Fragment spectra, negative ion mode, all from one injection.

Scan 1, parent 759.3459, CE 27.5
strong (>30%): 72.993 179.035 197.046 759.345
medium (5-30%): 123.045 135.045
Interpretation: Ranked ion formulas (unconfirmed): C36H55O17- (score 0.72, explains 91%). The first would be C36H56O17 as [M-H]-. Assuming C36H55O17-: main product ions: 197.046 C9H9O5-, 179.035 C9H7O4-, 135.045 C8H7O2-, 123.045 C7H7O2-, 72.993 C2HO3-.

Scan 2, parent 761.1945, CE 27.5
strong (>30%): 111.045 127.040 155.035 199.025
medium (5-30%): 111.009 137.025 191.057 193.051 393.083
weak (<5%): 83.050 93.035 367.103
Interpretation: Best ion formula, uncertain: C35H37O19-. (p = 0.52).
Fragment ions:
m/z 83.050 C5H7O-
m/z 93.035 C6H5O-
m/z 111.009 C5H3O3-
m/z 111.045 C6H7O2-
m/z 127.040 C6H7O3-
m/z 137.025 C7H5O3-
m/z 155.035 C7H7O4-
m/z 191.057 C7H11O6-
m/z 193.051 C10H9O4-
m/z 199.025 C8H7O6-
m/z 367.103 C17H19O9-
m/z 393.083 C18H17O10-

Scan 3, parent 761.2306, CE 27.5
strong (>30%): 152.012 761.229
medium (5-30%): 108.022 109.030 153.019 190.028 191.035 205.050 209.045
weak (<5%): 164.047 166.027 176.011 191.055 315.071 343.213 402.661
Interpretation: Best ion formula, uncertain: C36H41O18-. (p = 0.60).
Fragment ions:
m/z 108.022 C6H4O2-•
m/z 109.030 C6H5O2-
m/z 152.012 C7H4O4-•
m/z 153.019 C7H5O4-
m/z 190.028 C10H6O4-•
m/z 191.035 C10H7O4-
m/z 205.050 C11H9O4-
m/z 209.045 C10H9O5-
m/z 315.071 C13H15O9-
m/z 343.213 C18H31O6-
m/z 761.229 precursor

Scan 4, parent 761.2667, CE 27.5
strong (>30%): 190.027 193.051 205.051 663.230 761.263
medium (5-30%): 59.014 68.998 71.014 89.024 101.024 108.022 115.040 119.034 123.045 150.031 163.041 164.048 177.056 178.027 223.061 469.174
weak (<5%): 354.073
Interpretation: Small ions: 123.045 C7H7O2-, 115.040 C5H7O3-, 101.024 C4H5O3-, 89.024 C3H5O3-, 71.014 C3H3O2-, 59.014 C2H3O2-.

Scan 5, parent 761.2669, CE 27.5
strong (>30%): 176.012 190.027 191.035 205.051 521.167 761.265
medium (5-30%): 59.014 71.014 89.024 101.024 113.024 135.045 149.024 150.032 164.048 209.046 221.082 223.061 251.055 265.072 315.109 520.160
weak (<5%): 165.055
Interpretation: Best ion formula, uncertain: C37H45O17-. (p = 0.60).
Fragment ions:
m/z 59.014 C2H3O2-
m/z 71.014 C3H3O2-
m/z 89.024 C3H5O3-
m/z 101.024 C4H5O3-
m/z 113.024 C5H5O3-
m/z 135.045 C8H7O2-
m/z 149.024 C8H5O3-
m/z 164.048 C9H8O3-•
m/z 165.055 C9H9O3-
m/z 190.027 C10H6O4-•
m/z 191.035 C10H7O4-
m/z 205.051 C11H9O4-
m/z 209.046 C10H9O5-
m/z 221.082 C12H13O4-
m/z 223.061 C11H11O5-
m/z 251.055 C12H11O6-
m/z 265.072 C13H13O6-
m/z 315.109 C14H19O8-
m/z 521.167 C25H29O12-
m/z 761.265 precursor

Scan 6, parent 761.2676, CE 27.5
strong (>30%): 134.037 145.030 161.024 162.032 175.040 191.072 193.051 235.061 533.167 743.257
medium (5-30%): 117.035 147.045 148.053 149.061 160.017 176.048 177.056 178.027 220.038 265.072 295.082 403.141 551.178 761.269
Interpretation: Ion C37H45O17-, likely [M-H]- of C37H46O17; structure open. (p = 0.82).
Fragment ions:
m/z 117.035 C8H5O-
m/z 134.037 C8H6O2-•
m/z 145.030 C9H5O2-
m/z 147.045 C9H7O2-
m/z 149.061 C9H9O2-
m/z 161.024 C9H5O3-
m/z 162.032 C9H6O3-•
m/z 175.040 C10H7O3-
m/z 176.048 C10H8O3-•
m/z 177.056 C10H9O3-
m/z 191.072 C11H11O3-
m/z 193.051 C10H9O4-
m/z 235.061 C12H11O5-
m/z 265.072 C13H13O6-
m/z 295.082 C14H15O7-
m/z 403.141 C21H23O8-
m/z 533.167 C26H29O12-
m/z 551.178 C26H31O13-
m/z 743.257 C37H43O16-
m/z 761.269 precursor

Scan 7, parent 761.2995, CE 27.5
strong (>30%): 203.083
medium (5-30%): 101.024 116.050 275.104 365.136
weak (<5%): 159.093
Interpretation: Small ions: 116.050 C8H6N-, 101.024 C4H5O3-.

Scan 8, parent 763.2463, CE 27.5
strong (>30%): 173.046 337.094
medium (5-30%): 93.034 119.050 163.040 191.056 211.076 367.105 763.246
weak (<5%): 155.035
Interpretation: Ion C36H43O18-, likely [M-H]- of C36H44O18; structure open. (p = 0.70).
Fragment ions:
m/z 93.034 C6H5O-
m/z 119.050 C8H7O-
m/z 155.035 C7H7O4-
m/z 163.040 C9H7O3-
m/z 173.046 C7H9O5-
m/z 191.056 C7H11O6-
m/z 211.076 C14H11O2-
m/z 337.094 C16H17O8-
m/z 367.105 C17H19O9-
m/z 763.246 precursor

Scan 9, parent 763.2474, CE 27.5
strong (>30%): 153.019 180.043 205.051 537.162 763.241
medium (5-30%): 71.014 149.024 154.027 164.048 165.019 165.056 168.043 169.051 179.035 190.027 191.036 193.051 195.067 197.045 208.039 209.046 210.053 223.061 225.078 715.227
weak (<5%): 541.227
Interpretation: Small ions: 169.051 C8H9O4-, 71.014 C3H3O2-.

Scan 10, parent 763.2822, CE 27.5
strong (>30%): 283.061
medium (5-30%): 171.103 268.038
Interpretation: Ion C37H47O17-, likely [M-H]- of C37H48O17; structure open. (p = 0.70).
Fragment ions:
m/z 171.103 C9H15O3-
m/z 268.038 C15H8O5-•
m/z 283.061 C16H11O5-

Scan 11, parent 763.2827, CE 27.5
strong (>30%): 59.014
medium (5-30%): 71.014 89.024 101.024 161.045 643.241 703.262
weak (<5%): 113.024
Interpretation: Ion C37H47O17-, likely [M+HCOO]- of C36H46O15; structure open. (p = 0.72).
Fragment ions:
m/z 59.014 C2H3O2-
m/z 71.014 C3H3O2-
m/z 89.024 C3H5O3-
m/z 101.024 C4H5O3-
m/z 113.024 C5H5O3-
m/z 161.045 C6H9O5-
m/z 643.241 C33H39O13-
m/z 703.262 C35H43O15-

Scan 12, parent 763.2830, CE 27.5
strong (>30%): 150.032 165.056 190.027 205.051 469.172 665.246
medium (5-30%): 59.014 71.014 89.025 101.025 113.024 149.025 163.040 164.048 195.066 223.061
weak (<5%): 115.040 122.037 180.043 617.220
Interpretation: Best ion formula, uncertain: C37H47O17-. (p = 0.60).
Fragment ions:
m/z 59.014 C2H3O2-
m/z 71.014 C3H3O2-
m/z 89.025 C3H5O3-
m/z 101.025 C4H5O3-
m/z 113.024 C5H5O3-
m/z 115.040 C5H7O3-
m/z 149.025 C8H5O3-
m/z 150.032 C8H6O3-•
m/z 163.040 C9H7O3-
m/z 164.048 C9H8O3-•
m/z 165.056 C9H9O3-
m/z 190.027 C10H6O4-•
m/z 195.066 C10H11O4-
m/z 205.051 C11H9O4-
m/z 223.061 C11H11O5-
m/z 469.172 C22H29O11-
m/z 665.246 C32H41O15-

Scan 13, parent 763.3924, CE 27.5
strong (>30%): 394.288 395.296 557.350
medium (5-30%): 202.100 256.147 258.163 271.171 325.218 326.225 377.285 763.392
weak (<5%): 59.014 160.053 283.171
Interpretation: Best ion formula, uncertain: C40H59O14-. (p = 0.51).
Fragment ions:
m/z 59.014 C2H3O2-
m/z 202.100 C13H14O2-•
m/z 271.171 C18H23O2-
m/z 283.171 C19H23O2-
m/z 325.218 C22H29O2-
m/z 377.285 C27H37O-
m/z 394.288 C27H38O2-•
m/z 395.296 C27H39O2-
m/z 557.350 C33H49O7-
m/z 763.392 precursor

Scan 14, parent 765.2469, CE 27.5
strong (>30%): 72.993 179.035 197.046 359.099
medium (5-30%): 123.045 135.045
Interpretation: Small ions: 123.045 C7H7O2-, 72.993 C2HO3-.

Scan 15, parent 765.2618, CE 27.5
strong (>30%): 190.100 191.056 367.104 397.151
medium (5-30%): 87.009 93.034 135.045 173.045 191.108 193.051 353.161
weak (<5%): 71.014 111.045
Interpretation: Small ions: 93.034 C6H5O-, 87.009 C3H3O3-. Possible markers: 93.034 (phenolate).

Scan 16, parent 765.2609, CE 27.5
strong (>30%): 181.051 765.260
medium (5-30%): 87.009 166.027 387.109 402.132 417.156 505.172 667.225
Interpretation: Ion C36H45O18-, likely [M-H]- of C36H46O18; structure open. Likely class: Lignan glycosides. (p = 0.79).
Fragment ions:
m/z 87.009 C3H3O3-
m/z 166.027 C8H6O4-•
m/z 181.051 C9H9O4-
m/z 387.109 C20H19O8-
m/z 402.132 C21H22O8-•
m/z 417.156 C22H25O8-
m/z 505.172 C25H29O11-
m/z 667.225 C31H39O16-
m/z 765.260 precursor

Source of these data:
Study organism: Coptis chinensis
Mass spectrometer: Q Exactive
Dataset: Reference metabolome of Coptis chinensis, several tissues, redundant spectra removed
